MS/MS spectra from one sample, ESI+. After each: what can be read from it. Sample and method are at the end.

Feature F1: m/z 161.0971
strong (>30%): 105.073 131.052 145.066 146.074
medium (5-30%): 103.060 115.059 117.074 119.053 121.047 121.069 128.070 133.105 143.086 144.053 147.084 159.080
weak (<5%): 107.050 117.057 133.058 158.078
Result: Best ion formula, uncertain: C11H13O+. May be an in-source fragment. Elutes at 373 s.
Fragment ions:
- 145.066 C10H9O+ loss of CH4
- 143.086 C11H11+ loss of H2O
- 107.050 C7H7O+ loss of C4H6

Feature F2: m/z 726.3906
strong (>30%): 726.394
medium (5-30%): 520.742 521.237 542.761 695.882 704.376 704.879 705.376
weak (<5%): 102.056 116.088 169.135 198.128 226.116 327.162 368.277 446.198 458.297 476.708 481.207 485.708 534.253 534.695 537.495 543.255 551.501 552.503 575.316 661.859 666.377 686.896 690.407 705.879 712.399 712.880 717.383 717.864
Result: Neutral losses: C2H4O2 to 666.377. Low-mass fragments fit 102.056 C4H8NO2+. Elutes at 351 s.

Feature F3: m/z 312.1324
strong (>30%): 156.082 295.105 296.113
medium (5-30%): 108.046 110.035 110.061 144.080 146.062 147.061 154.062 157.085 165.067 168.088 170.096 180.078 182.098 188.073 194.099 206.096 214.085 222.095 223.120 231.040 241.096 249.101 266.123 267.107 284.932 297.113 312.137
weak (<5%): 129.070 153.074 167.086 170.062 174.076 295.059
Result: The ion is C17H18N3O3+. Elutes at 228 s.

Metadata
Source: Bacillus subtilis
Acquired on: maXis
Study design: Bacillus subtilis EA-CB0015 morphotype strains (ML, S, T, and the combined MLDT) were compared with the wild type. Intracellular and extracellular methanol-water extracts were profiled by LC-MS/MS to see how metabolite profiles differ between morphotypes.
Strain: EA-CB0015
Genotype: morphotype S
Data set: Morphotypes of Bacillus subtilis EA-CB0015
